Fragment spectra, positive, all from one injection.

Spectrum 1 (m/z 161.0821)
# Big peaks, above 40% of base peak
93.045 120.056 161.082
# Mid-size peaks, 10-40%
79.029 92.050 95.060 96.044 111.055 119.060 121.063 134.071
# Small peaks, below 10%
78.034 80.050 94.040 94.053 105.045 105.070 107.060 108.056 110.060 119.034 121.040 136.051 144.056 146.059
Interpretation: Fragments with one fitting formula: 134.071 C7H8N3+, 120.056 C6H6N3+, 119.060 C7H7N2+, 108.056 C5H6N3+, 107.060 C6H7N2+, 96.044 C5H6NO+, 93.045 C5H5N2+, 92.050 C6H6N+, 79.029 C4H3N2+. RT = 0.5 min

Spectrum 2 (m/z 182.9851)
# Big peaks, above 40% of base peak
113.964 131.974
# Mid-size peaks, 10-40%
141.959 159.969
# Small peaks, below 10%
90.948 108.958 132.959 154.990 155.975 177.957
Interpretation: Reads as inorganic or metal-containing ion. RT = 0.5 min

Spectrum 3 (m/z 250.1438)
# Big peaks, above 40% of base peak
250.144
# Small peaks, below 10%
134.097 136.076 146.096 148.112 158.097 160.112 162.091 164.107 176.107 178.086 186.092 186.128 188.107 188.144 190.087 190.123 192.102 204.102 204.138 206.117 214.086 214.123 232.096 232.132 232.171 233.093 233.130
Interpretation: Fragments with one fitting formula: 164.107 C10H14NO+, 160.112 C11H14N+, 158.097 C11H12N+, 148.112 C10H14N+, 146.096 C10H12N+, 136.076 C8H10NO+, 134.097 C9H12N+. RT = 0.7 min

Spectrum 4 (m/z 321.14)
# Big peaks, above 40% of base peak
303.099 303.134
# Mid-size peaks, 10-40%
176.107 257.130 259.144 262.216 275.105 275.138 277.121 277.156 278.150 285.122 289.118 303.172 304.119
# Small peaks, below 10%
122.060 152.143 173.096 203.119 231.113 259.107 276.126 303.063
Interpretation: Fragments with one fitting formula: 152.143 C10H18N+. RT = 0.6 min

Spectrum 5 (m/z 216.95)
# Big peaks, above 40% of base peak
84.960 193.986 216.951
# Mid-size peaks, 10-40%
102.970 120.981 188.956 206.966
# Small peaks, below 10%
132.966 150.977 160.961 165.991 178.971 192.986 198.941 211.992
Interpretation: Reads as inorganic or metal-containing ion. RT = 0.5 min

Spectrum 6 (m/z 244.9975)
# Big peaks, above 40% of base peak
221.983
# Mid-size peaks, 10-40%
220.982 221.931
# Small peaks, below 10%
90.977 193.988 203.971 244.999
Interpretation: Reads as inorganic or metal-containing ion. RT = 0.6 min

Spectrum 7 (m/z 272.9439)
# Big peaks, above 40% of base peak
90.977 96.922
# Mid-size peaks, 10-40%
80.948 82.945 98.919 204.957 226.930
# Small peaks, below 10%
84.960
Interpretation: Reads as inorganic or metal-containing ion. RT = 0.6 min

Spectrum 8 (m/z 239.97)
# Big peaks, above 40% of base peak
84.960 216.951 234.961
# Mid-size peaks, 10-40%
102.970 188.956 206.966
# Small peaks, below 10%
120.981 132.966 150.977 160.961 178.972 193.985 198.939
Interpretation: Reads as inorganic or metal-containing ion. RT = 0.6 min

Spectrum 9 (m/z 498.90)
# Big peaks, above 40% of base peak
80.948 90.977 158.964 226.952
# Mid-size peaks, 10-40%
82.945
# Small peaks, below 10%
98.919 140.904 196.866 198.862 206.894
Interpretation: Reads as inorganic or metal-containing ion. RT = 0.6 min

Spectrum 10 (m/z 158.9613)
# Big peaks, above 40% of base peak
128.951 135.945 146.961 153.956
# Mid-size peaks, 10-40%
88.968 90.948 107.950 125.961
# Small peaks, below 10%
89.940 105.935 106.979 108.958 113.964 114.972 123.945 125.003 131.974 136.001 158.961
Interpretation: Reads as inorganic or metal-containing ion. RT = 0.5 min

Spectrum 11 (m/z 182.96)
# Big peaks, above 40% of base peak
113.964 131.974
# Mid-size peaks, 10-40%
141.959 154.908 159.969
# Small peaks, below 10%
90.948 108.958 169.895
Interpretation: Reads as inorganic or metal-containing ion. RT = 0.6 min

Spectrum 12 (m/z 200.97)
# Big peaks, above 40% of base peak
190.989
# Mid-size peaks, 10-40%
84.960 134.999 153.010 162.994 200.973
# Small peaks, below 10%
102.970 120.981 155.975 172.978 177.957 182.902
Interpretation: Reads as inorganic or metal-containing ion. A better scan would help confirm this. RT = 0.6 min

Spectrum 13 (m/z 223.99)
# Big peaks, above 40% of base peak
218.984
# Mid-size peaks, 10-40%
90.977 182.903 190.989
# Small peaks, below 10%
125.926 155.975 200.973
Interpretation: Reads as inorganic or metal-containing ion. RT = 0.6 min

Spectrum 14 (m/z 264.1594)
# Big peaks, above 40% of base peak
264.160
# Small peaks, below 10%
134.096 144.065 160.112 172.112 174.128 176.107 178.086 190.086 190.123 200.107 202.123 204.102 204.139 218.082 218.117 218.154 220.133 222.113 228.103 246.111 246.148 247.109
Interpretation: Fragments with one fitting formula: 174.128 C12H16N+, 172.112 C12H14N+, 160.112 C11H14N+, 144.065 C6H10NO3+, 134.096 C9H12N+. RT = 0.7 min

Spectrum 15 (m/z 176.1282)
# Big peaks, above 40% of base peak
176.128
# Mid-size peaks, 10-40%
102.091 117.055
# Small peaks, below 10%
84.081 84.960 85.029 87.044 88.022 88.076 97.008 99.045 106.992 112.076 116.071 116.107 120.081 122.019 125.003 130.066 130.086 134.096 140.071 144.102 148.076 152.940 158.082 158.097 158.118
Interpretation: Fragments with one fitting formula: 158.118 C8H16NO2+, 144.102 C7H14NO2+, 130.086 C6H12NO2+, 117.055 C5H9O3+, 116.107 C6H14NO+, 116.071 C5H10NO2+, 102.091 C5H12NO+, 88.076 C4H10NO+, 87.044 C4H7O2+, 84.081 C5H10N+. Commonly read as 84.081 (lysine or pipecolate immonium), though other structures fit. RT = 0.6 min

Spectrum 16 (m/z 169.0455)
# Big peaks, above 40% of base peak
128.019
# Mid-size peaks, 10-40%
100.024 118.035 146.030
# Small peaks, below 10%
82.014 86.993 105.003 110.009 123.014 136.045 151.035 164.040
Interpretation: Likely magnesium adduct ion: MgC5H9N2O3+. RT = 0.5 min

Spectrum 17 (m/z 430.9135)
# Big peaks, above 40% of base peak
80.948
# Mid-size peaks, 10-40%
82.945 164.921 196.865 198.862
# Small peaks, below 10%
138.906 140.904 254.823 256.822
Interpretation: Reads as inorganic or metal-containing ion. RT = 0.6 min

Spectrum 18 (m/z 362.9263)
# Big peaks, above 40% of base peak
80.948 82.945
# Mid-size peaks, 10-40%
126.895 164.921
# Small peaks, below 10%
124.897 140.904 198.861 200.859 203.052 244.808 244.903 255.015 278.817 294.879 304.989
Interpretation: Reads as inorganic or metal-containing ion. RT = 0.6 min

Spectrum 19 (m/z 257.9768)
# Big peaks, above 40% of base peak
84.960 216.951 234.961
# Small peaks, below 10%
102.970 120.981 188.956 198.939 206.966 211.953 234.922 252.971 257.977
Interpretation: Reads as inorganic or metal-containing ion. RT = 0.6 min

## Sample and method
Source given for the study: environmental samples
Acquired on: Q Exactive
Material: seawater dissolved organic matter
Method: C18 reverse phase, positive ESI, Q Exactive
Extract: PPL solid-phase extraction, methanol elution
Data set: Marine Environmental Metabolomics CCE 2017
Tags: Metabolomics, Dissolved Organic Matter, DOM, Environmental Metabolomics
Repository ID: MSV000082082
